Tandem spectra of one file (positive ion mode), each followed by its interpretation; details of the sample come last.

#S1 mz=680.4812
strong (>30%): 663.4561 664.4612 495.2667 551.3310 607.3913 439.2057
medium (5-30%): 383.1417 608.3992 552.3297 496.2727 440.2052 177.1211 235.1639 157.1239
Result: Likely Tris(2,4-di-tert-butylphenyl)phosphate, CC(C)(C)c1ccc(OP(=O)(Oc2ccc(C(C)(C)C)cc2C(C)(C)C)Oc2ccc(C(C)(C)C)cc2C(C)(C)C)c(C(C)(C)C)c1 or a close isomer (C42H63O4P, [M+NH4]+). Likely class: Organic phosphoric acids and derivatives. Observed at 743 s.
Possible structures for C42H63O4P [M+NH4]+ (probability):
- 38% Tris(2,4-di-tert-butylphenyl)phosphate, CC(C)(C)c1ccc(OP(=O)(Oc2ccc(C(C)(C)C)cc2C(C)(C)C)Oc2ccc(C(C)(C)C)cc2C(C)(C)C)c(C(C)(C)C)c1
- 62% something else
Annotated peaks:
- 383.1417 C22H24O4P+
- 439.2057 C26H32O4P+
- 495.2667 C30H40O4P+
- 551.3310 C34H48O4P+
- 607.3913 C38H56O4P+
- 608.3992 C38H57O4P+•
- 663.4561 C42H64O4P+
- 664.4612 C42H65O4P+•

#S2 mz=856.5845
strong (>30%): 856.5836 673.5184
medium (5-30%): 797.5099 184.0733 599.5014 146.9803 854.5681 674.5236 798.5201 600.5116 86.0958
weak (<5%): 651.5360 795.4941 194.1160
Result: Likely the lipid PC 40:6 (C48H84NO8P, [M+Na]+). Observed at 731 s.
Annotated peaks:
- 86.0958 C5H12N+
- 194.1160 C9H17NNaO2+
- 797.5099 C45H75NaO8P+
- 798.5201 C45H76NaO8P+•
- 856.5836 C48H84NNaO8P+ (precursor)

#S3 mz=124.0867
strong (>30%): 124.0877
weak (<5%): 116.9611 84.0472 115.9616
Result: Best ion formula, uncertain: C6H10N3+. Observed at 749 s.

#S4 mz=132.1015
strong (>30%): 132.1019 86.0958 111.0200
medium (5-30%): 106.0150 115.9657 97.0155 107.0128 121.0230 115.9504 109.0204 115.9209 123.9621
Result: Likely formula C6H13NO2 ([M+H]+, ion C6H14NO2+). Observed at 758 s.

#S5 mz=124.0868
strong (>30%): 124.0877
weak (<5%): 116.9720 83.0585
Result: Best ion formula, uncertain: C6H10N3+. A better scan would help confirm this. Observed at 754 s.

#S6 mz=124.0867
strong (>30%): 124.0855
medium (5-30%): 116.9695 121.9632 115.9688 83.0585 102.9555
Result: Best ion formula, uncertain: C6H10N3+. A better scan would help confirm this. Observed at 789 s.

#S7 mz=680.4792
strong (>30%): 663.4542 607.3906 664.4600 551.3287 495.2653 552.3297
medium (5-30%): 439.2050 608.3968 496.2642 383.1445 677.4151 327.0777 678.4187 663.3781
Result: Likely Tris(2,4-di-tert-butylphenyl)phosphate, CC(C)(C)c1ccc(OP(=O)(Oc2ccc(C(C)(C)C)cc2C(C)(C)C)Oc2ccc(C(C)(C)C)cc2C(C)(C)C)c(C(C)(C)C)c1 or a close isomer (C42H63O4P, [M+NH4]+). Likely class: Organic phosphoric acids and derivatives. Observed at 735 s.
Possible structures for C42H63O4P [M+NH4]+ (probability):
- 39% Tris(2,4-di-tert-butylphenyl)phosphate, CC(C)(C)c1ccc(OP(=O)(Oc2ccc(C(C)(C)C)cc2C(C)(C)C)Oc2ccc(C(C)(C)C)cc2C(C)(C)C)c(C(C)(C)C)c1
- 61% something else
Annotated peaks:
- 327.0777 C18H16O4P+
- 439.2050 C26H32O4P+
- 495.2653 C30H40O4P+
- 496.2642 C29H39NO4P+
- 551.3287 C34H48O4P+
- 607.3906 C38H56O4P+
- 663.4542 C42H64O4P+
- 664.4600 C42H65O4P+•

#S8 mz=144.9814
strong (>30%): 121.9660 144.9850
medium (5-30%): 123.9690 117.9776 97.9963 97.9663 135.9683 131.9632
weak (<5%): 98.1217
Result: Best ion formula, uncertain: C2H7ClO3P+. A better scan would help confirm this. Much of the strong signal is not assigned to this ion. Observed at 764 s.

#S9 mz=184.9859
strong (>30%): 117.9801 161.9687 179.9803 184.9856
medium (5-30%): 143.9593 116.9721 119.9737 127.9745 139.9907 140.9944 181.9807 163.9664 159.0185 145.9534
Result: Likely inorganic or metal-containing ion. Observed at 794 s.

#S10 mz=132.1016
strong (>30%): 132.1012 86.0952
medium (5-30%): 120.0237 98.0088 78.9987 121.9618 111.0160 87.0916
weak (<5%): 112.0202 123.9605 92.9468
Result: The ion is C6H14NO2+. Observed at 766 s.

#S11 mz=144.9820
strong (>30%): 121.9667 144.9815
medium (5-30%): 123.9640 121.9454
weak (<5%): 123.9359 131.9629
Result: Best ion formula, uncertain: C2H7ClO3P+. A better scan would help confirm this. Much of the strong signal is not assigned to this ion. Observed at 767 s.

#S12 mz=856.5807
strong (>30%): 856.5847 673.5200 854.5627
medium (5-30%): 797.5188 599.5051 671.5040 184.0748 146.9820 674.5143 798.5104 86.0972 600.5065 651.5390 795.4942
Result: Likely formula C48H84NO8P ([M+Na]+, ion C48H84NNaO8P+). Likely class: Glycerophospholipids. Observed at 715 s.
Annotated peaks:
- 86.0972 C5H12N+
- 146.9820 C2H5NaO4P+
- 798.5104 C44H74NNaO8P+
- 856.5847 C48H84NNaO8P+ (precursor)

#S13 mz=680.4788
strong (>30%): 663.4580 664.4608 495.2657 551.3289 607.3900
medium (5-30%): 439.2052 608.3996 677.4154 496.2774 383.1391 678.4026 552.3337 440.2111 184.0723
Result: Likely Tris(2,4-di-tert-butylphenyl)phosphate, CC(C)(C)c1ccc(OP(=O)(Oc2ccc(C(C)(C)C)cc2C(C)(C)C)Oc2ccc(C(C)(C)C)cc2C(C)(C)C)c(C(C)(C)C)c1 or a close isomer (C42H63O4P, [M+NH4]+). Likely class: Organic phosphoric acids and derivatives. Observed at 746 s.
Possible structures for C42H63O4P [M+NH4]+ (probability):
- 38% Tris(2,4-di-tert-butylphenyl)phosphate, CC(C)(C)c1ccc(OP(=O)(Oc2ccc(C(C)(C)C)cc2C(C)(C)C)Oc2ccc(C(C)(C)C)cc2C(C)(C)C)c(C(C)(C)C)c1
- 62% something else
Annotated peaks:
- 184.0723 C5H15NO4P+
- 383.1391 C22H24O4P+
- 439.2052 C26H32O4P+
- 495.2657 C30H40O4P+
- 496.2774 C30H41O4P+•
- 551.3289 C34H48O4P+
- 607.3900 C38H56O4P+
- 608.3996 C38H57O4P+•
- 663.4580 C42H64O4P+
- 664.4608 C42H65O4P+•

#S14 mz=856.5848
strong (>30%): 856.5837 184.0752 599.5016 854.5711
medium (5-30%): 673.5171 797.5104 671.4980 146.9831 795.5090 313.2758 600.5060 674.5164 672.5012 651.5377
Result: Best ion formula, uncertain: C50H83NO8P+. Likely class: Glycerophospholipids. Observed at 712 s.
Annotated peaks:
- 146.9831 C4H4O4P+
- 184.0752 C12H10NO+
- 599.5016 C39H67O4+
- 671.4980 C38H72O7P+
- 797.5104 C47H74O8P+
- 856.5837 C50H83NO8P+ (precursor)

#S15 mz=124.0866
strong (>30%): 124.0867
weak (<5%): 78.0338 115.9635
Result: Likely formula C6H9N3 ([M+H]+, ion C6H10N3+). A better scan would help confirm this. Observed at 725 s.
Possible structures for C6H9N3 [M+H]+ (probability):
- 12% benzene-1,3,5-triamine, Nc1cc(N)cc(N)c1
- 4% benzene-1,2,4-triamine, Nc1ccc(N)c(N)c1
- 3% 4-methylpyridine-2,3-diamine, Cc1ccnc(N)c1N
- 81% something else
Annotated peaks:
- 78.0338 C5H4N+
- 124.0867 C6H10N3+ (precursor)

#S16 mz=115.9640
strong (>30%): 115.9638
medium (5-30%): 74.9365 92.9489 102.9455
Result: Likely inorganic or metal-containing ion. Observed at 794 s.

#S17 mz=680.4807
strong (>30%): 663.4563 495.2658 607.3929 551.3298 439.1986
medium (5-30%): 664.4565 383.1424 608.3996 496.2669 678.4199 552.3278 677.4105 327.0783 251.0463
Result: Likely Tris(2,4-di-tert-butylphenyl)phosphate, CC(C)(C)c1ccc(OP(=O)(Oc2ccc(C(C)(C)C)cc2C(C)(C)C)Oc2ccc(C(C)(C)C)cc2C(C)(C)C)c(C(C)(C)C)c1 or a close isomer (C42H63O4P, [M+NH4]+). Observed at 736 s.
Possible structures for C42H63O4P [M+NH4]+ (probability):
- 36% Tris(2,4-di-tert-butylphenyl)phosphate, CC(C)(C)c1ccc(OP(=O)(Oc2ccc(C(C)(C)C)cc2C(C)(C)C)Oc2ccc(C(C)(C)C)cc2C(C)(C)C)c(C(C)(C)C)c1
- 64% something else
Annotated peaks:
- 251.0463 C12H12O4P+
- 383.1424 C22H24O4P+
- 495.2658 C30H40O4P+
- 551.3298 C34H48O4P+
- 552.3278 C33H47NO4P+
- 607.3929 C38H56O4P+
- 608.3996 C38H57O4P+•
- 663.4563 C42H64O4P+

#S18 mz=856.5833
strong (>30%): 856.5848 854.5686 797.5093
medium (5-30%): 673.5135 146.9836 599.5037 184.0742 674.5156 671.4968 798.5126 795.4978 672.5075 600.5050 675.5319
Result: Best ion formula, uncertain: C48H84NNaO8P+. A better scan would help confirm this. Observed at 716 s.
Annotated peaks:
- 146.9836 C4H4O4P+
- 797.5093 C45H75NaO8P+
- 856.5848 C48H84NNaO8P+ (precursor)

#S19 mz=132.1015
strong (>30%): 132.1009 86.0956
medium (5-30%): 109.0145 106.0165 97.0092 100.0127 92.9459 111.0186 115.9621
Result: The ion is C6H14NO2+. A better scan would help confirm this. Observed at 769 s.

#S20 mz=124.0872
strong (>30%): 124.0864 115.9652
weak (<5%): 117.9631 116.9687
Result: Best ion formula, uncertain: C6H10N3+. Observed at 792 s.

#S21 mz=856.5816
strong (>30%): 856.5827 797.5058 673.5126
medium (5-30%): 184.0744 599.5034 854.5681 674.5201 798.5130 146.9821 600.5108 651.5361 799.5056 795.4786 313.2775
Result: Likely formula C48H84NO8P ([M+Na]+, ion C48H84NNaO8P+). Likely class: Glycerophospholipids. Observed at 728 s.
Annotated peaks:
- 146.9821 C2H5NaO4P+
- 313.2775 C22H35N+•
- 797.5058 C45H75NaO8P+
- 798.5130 C45H76NaO8P+•
- 856.5827 C48H84NNaO8P+ (precursor)

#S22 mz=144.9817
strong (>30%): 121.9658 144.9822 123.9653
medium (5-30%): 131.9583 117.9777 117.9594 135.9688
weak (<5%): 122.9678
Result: Likely inorganic or metal-containing ion. Observed at 766 s.

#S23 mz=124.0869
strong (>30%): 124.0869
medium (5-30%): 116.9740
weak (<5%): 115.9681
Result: Best ion formula, uncertain: C6H10N3+. A better scan would help confirm this. Observed at 757 s.

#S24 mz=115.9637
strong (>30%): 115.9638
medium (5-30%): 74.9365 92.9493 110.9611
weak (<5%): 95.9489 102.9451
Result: Likely inorganic or metal-containing ion. Observed at 796 s.

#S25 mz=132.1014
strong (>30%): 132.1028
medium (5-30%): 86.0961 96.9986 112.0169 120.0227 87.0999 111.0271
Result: Likely formula C6H13NO2 ([M+H]+, ion C6H14NO2+). Observed at 768 s.

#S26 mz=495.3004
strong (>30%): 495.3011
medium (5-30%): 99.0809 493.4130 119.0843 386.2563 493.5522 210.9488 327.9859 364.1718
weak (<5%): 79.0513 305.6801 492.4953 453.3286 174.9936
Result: The ion is C29H45NaO3P+. Another ion of the same compound would help confirm this. Observed at 714 s.

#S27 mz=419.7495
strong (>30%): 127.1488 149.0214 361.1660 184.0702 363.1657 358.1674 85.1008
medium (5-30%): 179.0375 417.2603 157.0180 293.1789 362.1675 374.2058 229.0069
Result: By mass alone: 127.1488 C9H19+, 85.1008 C6H13+. Observed at 742 s.

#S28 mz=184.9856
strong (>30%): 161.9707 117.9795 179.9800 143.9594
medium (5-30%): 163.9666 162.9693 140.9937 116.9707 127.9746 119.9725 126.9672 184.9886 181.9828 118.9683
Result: Likely inorganic or metal-containing ion. Observed at 795 s.

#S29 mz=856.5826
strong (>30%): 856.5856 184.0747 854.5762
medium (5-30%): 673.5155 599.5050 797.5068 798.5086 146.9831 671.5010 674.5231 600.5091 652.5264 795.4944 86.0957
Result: Best ion formula, uncertain: C48H84NNaO8P+. Likely class: Glycerophospholipids. Observed at 713 s.
Annotated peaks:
- 86.0957 C5H12N+
- 146.9831 C4H4O4P+
- 797.5068 C45H75NaO8P+
- 798.5086 C44H74NNaO8P+
- 856.5856 C48H84NNaO8P+ (precursor)

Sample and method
Organism: Mus musculus
Acquired on: maXis
Treatment: poly I:C, Streptococcus
Material: fetal liver
Title: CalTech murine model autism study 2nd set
